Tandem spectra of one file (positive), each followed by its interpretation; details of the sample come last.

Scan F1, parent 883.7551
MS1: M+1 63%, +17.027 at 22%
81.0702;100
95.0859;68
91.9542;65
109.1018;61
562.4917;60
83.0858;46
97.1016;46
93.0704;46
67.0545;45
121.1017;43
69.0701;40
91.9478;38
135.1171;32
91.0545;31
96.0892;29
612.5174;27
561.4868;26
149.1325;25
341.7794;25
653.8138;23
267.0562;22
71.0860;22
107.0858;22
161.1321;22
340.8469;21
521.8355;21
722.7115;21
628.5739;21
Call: The ion is C56H100NO6+. Likely class: Glycerolipids. What was isolated is the M+1 isotope of that ion. Elutes at 19.8 min. Collision energy 27.5.

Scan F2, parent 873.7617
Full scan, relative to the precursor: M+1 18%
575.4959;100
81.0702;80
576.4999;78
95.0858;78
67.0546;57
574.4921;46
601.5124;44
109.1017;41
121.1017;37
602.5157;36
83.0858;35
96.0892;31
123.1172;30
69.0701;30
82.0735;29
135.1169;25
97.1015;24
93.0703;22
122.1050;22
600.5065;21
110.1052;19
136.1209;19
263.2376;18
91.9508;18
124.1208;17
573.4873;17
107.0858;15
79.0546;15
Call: Ion formula probably C54H101N2O6+. This ion alone may not settle the call. Elutes at 19.8 min. Collision energy 27.5.
Assigned peaks: 67.0546 C5H7+; 69.0701 C5H9+; 79.0546 C6H7+; 81.0702 C6H9+; 83.0858 C6H11+; 93.0703 C7H9+; 95.0858 C7H11+; 97.1015 C7H13+; 107.0858 C8H11+; 109.1017 C8H13+; 121.1017 C9H13+; 123.1172 C9H15+; 135.1169 C10H15+; 263.2376 C18H31O+; 576.4999 C36H66NO4+; 601.5124 C34H69N2O6+; 602.5157 C38H68NO4+

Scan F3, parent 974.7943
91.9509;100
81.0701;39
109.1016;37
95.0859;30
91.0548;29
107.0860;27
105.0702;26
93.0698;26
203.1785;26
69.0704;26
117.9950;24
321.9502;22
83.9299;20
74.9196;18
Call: By mass alone: 109.1016 C8H13+, 107.0860 C8H11+, 105.0702 C8H9+, 95.0859 C7H11+, 93.0698 C7H9+, 91.0548 C7H7+, 81.0701 C6H9+, 69.0704 C5H9+. Often a marker: 91.0548 (benzyl or tropylium); isomers are possible. Elutes at 19.8 min. Collision energy 27.5.

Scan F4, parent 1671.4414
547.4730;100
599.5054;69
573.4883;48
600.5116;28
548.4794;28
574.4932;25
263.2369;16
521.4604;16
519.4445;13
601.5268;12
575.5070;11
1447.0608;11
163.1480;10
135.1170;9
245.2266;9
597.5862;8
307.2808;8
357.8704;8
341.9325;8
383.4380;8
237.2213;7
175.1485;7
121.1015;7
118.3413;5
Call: The ion is C106H192NO12+. This ion alone may not settle the call. Some main peaks are unassigned, so the spectrum may be mixed. Elutes at 19.8 min. Collision energy 27.5.

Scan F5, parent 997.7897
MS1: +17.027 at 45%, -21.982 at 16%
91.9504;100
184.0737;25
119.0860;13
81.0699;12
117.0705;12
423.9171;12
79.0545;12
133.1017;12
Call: By mass alone: 133.1017 C10H13+, 119.0860 C9H11+, 117.0705 C9H9+, 81.0699 C6H9+, 79.0545 C6H7+. Elutes at 19.5 min. Collision energy 27.5.

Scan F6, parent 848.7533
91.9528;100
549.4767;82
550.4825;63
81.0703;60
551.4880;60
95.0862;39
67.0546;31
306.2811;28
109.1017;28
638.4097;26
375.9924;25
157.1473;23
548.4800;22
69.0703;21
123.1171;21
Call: By mass alone: 123.1171 C9H15+, 109.1017 C8H13+, 95.0862 C7H11+, 81.0703 C6H9+, 69.0703 C5H9+, 67.0546 C5H7+. Elutes at 19.9 min. Collision energy 27.5.

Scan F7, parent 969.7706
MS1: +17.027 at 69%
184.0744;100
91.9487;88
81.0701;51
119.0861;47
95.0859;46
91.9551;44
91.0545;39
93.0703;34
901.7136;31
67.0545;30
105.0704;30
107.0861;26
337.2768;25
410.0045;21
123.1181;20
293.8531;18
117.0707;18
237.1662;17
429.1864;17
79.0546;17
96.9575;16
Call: Precursor loses C5H8 to 901.7136. By mass alone: 123.1181 C9H15+, 119.0861 C9H11+, 117.0707 C9H9+, 107.0861 C8H11+, 105.0704 C8H9+, 95.0859 C7H11+, 93.0703 C7H9+, 91.0545 C7H7+, 81.0701 C6H9+, 79.0546 C6H7+, 67.0545 C5H7+. Often a marker: 91.0545 (benzyl or tropylium); isomers are possible. Elutes at 19.6 min. Collision energy 27.5.

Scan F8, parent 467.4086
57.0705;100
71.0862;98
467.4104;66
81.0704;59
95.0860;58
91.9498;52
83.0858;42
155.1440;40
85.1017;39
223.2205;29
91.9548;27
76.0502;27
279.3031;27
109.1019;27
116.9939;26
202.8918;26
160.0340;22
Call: Ion formula probably C29H55O4+. Likely class: Glycerolipids. Elutes at 19.7 min. Collision energy 27.5.
Assigned peaks: 57.0705 C4H9+; 71.0862 C5H11+; 81.0704 C6H9+; 83.0858 C6H11+; 85.1017 C6H13+; 95.0860 C7H11+; 109.1019 C8H13+; 155.1440 C10H19O+; 467.4104 precursor

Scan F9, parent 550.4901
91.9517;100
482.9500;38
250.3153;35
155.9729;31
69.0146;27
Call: Ion formula probably C35H65O4+. What was isolated is the M+1 isotope of that ion. Elutes at 19.7 min. Collision energy 27.5.

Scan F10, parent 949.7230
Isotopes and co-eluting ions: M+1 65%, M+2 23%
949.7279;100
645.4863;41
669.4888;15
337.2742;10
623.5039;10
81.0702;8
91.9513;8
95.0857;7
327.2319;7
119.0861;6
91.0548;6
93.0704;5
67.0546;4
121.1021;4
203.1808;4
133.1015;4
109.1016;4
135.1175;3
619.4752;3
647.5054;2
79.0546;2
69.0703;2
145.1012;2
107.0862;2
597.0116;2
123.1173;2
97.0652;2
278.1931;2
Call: C61H98NaO6+; most likely C61H98O6 as [M+Na]+. No structure assigned. Likely class: Glycerolipids. Elutes at 19.6 min. Collision energy 27.5.
Assigned peaks: 67.0546 C5H7+; 69.0703 C5H9+; 79.0546 C6H7+; 81.0702 C6H9+; 91.0548 C7H7+; 93.0704 C7H9+; 95.0857 C7H11+; 97.0652 C6H9O+; 107.0862 C8H11+; 109.1016 C8H13+; 119.0861 C9H11+; 121.1021 C9H13+; 123.1173 C9H15+; 133.1015 C10H13+; 135.1175 C10H15+; 145.1012 C11H13+; 203.1808 C15H23+; 949.7279 precursor

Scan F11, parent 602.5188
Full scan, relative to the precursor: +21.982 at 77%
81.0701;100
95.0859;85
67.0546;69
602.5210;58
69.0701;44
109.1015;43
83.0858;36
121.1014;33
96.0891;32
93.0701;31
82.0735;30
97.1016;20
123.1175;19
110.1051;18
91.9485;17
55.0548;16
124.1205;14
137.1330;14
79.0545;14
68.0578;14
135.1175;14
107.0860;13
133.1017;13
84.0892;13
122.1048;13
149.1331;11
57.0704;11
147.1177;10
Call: By mass alone: 149.1331 C11H17+, 147.1177 C11H15+, 137.1330 C10H17+, 135.1175 C10H15+, 133.1017 C10H13+, 123.1175 C9H15+, 121.1014 C9H13+, 109.1015 C8H13+, 107.0860 C8H11+, 97.1016 C7H13+, 95.0859 C7H11+, 93.0701 C7H9+, 83.0858 C6H11+, 81.0701 C6H9+, 79.0545 C6H7+, 69.0701 C5H9+, 67.0546 C5H7+, 57.0704 C4H9+, 55.0548 C4H7+. Ranked ion formulas (unconfirmed): C38H68NO4+ (score 0.12, explains 75%). Elutes at 19.8 min. Collision energy 27.5.

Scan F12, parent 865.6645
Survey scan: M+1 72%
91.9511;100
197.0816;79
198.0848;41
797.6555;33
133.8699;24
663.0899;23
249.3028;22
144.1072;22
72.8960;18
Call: Ion formula probably C53H94KO6+. This ion alone may not settle the call. Some main peaks are unassigned, so the spectrum may be mixed. Elutes at 19.8 min. Collision energy 27.5.

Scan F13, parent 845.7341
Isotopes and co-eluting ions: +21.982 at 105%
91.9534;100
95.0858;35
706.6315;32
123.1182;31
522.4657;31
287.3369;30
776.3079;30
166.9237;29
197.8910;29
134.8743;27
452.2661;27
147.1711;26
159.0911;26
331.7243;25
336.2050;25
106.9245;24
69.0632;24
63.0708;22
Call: Ion formula probably C52H97N2O6+. This ion alone may not settle the call. Some main peaks are unassigned, so the spectrum may be mixed. Elutes at 19.5 min. Collision energy 27.5.

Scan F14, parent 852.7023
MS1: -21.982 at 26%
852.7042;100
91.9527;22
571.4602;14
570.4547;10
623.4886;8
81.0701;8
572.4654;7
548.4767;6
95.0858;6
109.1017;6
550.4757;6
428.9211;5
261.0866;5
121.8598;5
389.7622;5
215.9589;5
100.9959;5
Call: Ion formula probably C52H95NNaO6+. This ion alone may not settle the call. Elutes at 19.8 min. Collision energy 27.5.
Assigned peaks: 81.0701 C6H9+; 95.0858 C7H11+; 109.1017 C8H13+; 852.7042 precursor

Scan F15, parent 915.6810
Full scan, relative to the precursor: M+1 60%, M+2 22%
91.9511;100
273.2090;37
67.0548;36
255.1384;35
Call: Ion formula probably C57H96KO6+. This ion alone may not settle the call. Elutes at 19.6 min. Collision energy 27.5.
Assigned peaks: 67.0548 C5H7+; 273.2090 C15H29O4+

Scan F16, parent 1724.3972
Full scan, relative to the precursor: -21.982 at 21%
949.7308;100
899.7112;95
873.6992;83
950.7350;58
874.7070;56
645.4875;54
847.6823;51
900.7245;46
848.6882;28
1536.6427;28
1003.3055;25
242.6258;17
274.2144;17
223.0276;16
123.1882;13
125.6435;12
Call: The ion is C110H188NaO12+. This ion alone may not settle the call. Some main peaks are unassigned, so the spectrum may be mixed. Elutes at 19.6 min. Collision energy 27.5.

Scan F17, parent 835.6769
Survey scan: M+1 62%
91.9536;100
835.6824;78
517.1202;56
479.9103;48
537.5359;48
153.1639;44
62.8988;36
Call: Ion formula probably C52H92NaO6+. This ion alone may not settle the call. Some main peaks are unassigned, so the spectrum may be mixed. Elutes at 19.5 min. Collision energy 27.5.

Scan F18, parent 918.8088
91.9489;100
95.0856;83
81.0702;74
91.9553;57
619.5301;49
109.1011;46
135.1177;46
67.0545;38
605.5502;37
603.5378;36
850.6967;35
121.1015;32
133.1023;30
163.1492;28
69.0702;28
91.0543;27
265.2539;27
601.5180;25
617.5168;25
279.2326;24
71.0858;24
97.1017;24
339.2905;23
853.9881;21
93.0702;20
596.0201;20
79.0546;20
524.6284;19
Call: By mass alone: 163.1492 C12H19+, 135.1177 C10H15+, 133.1023 C10H13+, 121.1015 C9H13+, 97.1017 C7H13+, 95.0856 C7H11+, 93.0702 C7H9+, 91.0543 C7H7+, 81.0702 C6H9+, 79.0546 C6H7+, 71.0858 C5H11+, 69.0702 C5H9+, 67.0545 C5H7+. Often a marker: 91.0543 (benzyl or tropylium); isomers are possible. The spectrum may be mixed. Elutes at 19.9 min. Collision energy 27.5.

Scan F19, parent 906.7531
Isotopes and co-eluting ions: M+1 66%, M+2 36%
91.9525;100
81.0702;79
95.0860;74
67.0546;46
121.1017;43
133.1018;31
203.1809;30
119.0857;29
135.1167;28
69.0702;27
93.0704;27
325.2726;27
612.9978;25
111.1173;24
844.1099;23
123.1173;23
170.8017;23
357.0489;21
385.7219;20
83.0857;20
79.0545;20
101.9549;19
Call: Ion formula probably C58H100NO6+. Elutes at 19.5 min. Collision energy 27.5.
Assigned peaks: 67.0546 C5H7+; 69.0702 C5H9+; 79.0545 C6H7+; 81.0702 C6H9+; 83.0857 C6H11+; 93.0704 C7H9+; 95.0860 C7H11+; 111.1173 C8H15+; 119.0857 C9H11+; 121.1017 C9H13+; 123.1173 C9H15+; 133.1018 C10H13+; 135.1167 C10H15+; 203.1809 C15H23+; 325.2726 C20H37O3+

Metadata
Sample origin: Mus musculus
Acquired on: Thermo Q Exactive Orbitrap
Study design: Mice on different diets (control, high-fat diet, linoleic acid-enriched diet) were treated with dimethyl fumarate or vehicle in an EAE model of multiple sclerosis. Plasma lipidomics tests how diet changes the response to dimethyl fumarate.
Material: blood plasma
Medium: high-fat diet
Treatment: vehicle
Sample metadata: chromatography: Reversed phase; Thermo Acclaim C30 (150 x 2.1mm,3um); sample source: Plasma
Dataset: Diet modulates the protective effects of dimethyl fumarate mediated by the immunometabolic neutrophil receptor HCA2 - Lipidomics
